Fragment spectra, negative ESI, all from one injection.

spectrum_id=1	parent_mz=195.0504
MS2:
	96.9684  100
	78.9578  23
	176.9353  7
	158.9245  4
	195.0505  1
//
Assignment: Tentative composition C6H11O7-. Some main peaks are unassigned, so the spectrum may be mixed. The spectrum may be mixed. Observed at 9.2 min. Energy setting: 30.

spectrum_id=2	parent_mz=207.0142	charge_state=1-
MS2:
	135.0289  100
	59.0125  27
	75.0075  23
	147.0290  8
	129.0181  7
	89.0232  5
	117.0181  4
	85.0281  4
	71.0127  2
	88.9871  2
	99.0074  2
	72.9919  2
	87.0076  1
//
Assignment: Likely formula C6H8O8 ([M-H]-, ion C6H7O8-). Estimated probability 0.85. Observed at 9.2 min. Energy setting: 30.
Ranked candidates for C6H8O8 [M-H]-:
  3,4-dihydroxy-2-oxalooxybutanoic acid, O=C(O)C(=O)OC(C(=O)O)C(O)CO: 0.29
  something else: 0.71

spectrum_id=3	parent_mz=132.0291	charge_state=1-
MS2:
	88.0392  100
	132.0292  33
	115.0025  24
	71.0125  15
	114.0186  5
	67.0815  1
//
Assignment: Precursor loses NH3 to 115.0025, CO2 to 88.0392. Tentatively Aspartic acid, NC(CC(=O)O)C(=O)O (C4H7NO4, [M-H]-). Likely class: Carboxylic acids and derivatives. Estimated probability 0.55. Observed at 9.2 min. Energy setting: 30.
Ranked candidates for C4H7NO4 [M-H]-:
  Aspartic acid, NC(CC(=O)O)C(=O)O: 0.55
  something else: 0.45

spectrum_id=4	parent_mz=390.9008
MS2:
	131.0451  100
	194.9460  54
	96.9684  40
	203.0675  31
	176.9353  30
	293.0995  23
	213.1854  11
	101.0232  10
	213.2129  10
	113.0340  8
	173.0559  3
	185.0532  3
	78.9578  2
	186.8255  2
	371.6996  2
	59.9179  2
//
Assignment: Possibly a dimer of the ion at 194.9460. Small ions: 113.0340 C4H5N2O2-, 101.0232 C4H5O3-. Observed at 9.2 min. Energy setting: 30.

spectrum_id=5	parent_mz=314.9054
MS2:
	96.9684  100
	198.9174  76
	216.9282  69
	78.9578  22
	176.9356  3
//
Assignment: Likely inorganic or metal-containing ion. Estimated probability 0.80. Observed at 9.2 min. Energy setting: 30.

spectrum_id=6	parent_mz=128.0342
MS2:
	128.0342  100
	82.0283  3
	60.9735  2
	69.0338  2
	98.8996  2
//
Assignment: Precursor loses CH2O2 to 82.0283. Ion formula C5H6NO3-; adduct and structure open. A better scan would help confirm this. Estimated probability 0.94. Observed at 9.2 min. Energy setting: 30.

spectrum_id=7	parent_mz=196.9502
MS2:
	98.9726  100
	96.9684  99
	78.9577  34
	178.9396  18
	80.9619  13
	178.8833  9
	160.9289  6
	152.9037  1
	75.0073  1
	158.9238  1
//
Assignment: Likely inorganic or metal-containing ion. Estimated probability 0.80. Observed at 9.3 min. Energy setting: 30.

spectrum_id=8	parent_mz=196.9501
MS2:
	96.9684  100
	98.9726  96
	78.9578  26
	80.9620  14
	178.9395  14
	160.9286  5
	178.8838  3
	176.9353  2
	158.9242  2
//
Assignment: Likely inorganic or metal-containing ion. Estimated probability 0.80. Observed at 9.2 min. Energy setting: 30.

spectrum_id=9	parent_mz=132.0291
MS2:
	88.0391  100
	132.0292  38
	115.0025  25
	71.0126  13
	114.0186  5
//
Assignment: Precursor loses NH3 to 115.0025, CO2 to 88.0391. Tentatively Aspartic acid, NC(CC(=O)O)C(=O)O (C4H7NO4, [M-H]-). Likely class: Carboxylic acids and derivatives. Estimated probability 0.55. Observed at 9.3 min. Energy setting: 30.
Ranked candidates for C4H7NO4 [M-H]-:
  Aspartic acid, NC(CC(=O)O)C(=O)O: 0.55
  something else: 0.45

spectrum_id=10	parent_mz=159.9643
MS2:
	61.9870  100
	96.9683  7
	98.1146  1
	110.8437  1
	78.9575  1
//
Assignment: Precursor loses H3PO4 to 61.9870. Reads as salt cluster ion (H3NO7P-). Estimated probability 0.97. Observed at 9.3 min. Energy setting: 30.

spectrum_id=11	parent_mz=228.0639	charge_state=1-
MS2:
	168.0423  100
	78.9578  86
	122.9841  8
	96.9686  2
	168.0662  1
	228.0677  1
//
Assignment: Precursor loses C2H4O2 to 168.0423. [M+HCOO]- of C5H14NO4P, probably Phosphocholine, C[N+](C)(C)CCOP(=O)([O-])O. Estimated probability 0.88. Observed at 9.2 min. Energy setting: 30.
Ranked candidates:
  Phosphocholine, C[N+](C)(C)CCOP(=O)([O-])O as [M+HCOO]-: 0.88
  Demanyl phosphate, CN(C)CCOP(=O)(O)O as [M+CH3COO]-: 0.03
  something else: 0.09

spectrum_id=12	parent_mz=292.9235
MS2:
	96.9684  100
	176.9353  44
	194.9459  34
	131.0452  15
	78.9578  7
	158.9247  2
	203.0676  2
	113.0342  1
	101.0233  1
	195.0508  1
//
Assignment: Likely inorganic or metal-containing ion. Estimated probability 0.80. Observed at 9.2 min. Energy setting: 30.

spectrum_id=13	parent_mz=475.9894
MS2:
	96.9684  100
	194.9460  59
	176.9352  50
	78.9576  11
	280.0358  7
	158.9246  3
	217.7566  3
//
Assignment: Likely inorganic or metal-containing ion. Estimated probability 0.80. Observed at 9.2 min. Energy setting: 30.

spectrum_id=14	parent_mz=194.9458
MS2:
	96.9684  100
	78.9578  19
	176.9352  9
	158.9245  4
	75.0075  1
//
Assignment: Likely inorganic or metal-containing ion. Estimated probability 0.80. Observed at 9.2 min. Energy setting: 30.

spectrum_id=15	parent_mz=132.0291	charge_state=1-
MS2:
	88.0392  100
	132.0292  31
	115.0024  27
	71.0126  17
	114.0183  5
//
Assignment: Precursor loses NH3 to 115.0024, CO2 to 88.0392. Tentatively Aspartic acid, NC(CC(=O)O)C(=O)O (C4H7NO4, [M-H]-). Likely class: Carboxylic acids and derivatives. Estimated probability 0.55. Observed at 9.2 min. Energy setting: 30.
Ranked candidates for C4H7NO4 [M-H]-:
  Aspartic acid, NC(CC(=O)O)C(=O)O: 0.55
  something else: 0.45

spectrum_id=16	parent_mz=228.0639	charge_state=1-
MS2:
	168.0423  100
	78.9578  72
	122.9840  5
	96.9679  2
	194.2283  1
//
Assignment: Precursor loses C2H4O2 to 168.0423. [M+HCOO]- of C5H14NO4P, probably Phosphocholine, C[N+](C)(C)CCOP(=O)([O-])O. Estimated probability 0.88. Observed at 9.2 min. Energy setting: 30.
Ranked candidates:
  Phosphocholine, C[N+](C)(C)CCOP(=O)([O-])O as [M+HCOO]-: 0.88
  Demanyl phosphate, CN(C)CCOP(=O)(O)O as [M+CH3COO]-: 0.03
  something else: 0.09

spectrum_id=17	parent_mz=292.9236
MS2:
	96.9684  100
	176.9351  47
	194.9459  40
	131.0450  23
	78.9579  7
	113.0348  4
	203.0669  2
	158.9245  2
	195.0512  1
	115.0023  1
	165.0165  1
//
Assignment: Likely inorganic or metal-containing ion. Estimated probability 0.80. Observed at 9.3 min. Energy setting: 30.

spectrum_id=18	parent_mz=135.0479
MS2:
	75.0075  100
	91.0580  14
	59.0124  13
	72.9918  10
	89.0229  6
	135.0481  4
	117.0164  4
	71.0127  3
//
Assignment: Small ions: 59.0124 C2H3O2-. The spectrum may be mixed. Observed at 9.2 min. Energy setting: 30.

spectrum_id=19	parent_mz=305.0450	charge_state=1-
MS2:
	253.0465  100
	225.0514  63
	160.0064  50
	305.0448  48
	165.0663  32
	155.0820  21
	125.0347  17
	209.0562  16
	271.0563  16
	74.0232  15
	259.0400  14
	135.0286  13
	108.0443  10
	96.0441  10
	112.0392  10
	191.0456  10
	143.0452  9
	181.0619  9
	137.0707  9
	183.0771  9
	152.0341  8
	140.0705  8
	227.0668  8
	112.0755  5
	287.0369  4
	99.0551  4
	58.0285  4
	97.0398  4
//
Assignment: Precursor loses H2S to 271.0563. Tentative composition C10H13N2O7S-. Estimated probability 0.81. Observed at 9.2 min. Energy setting: 30.

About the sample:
Organism: Arabidopsis thaliana
MS platform: Thermo Q Exactive HF hybrid Orbitrap
Method: HILIC amide, negative mode
Material: plant tissue
Title: Arabidopsis Nit1 knockout metabolomics
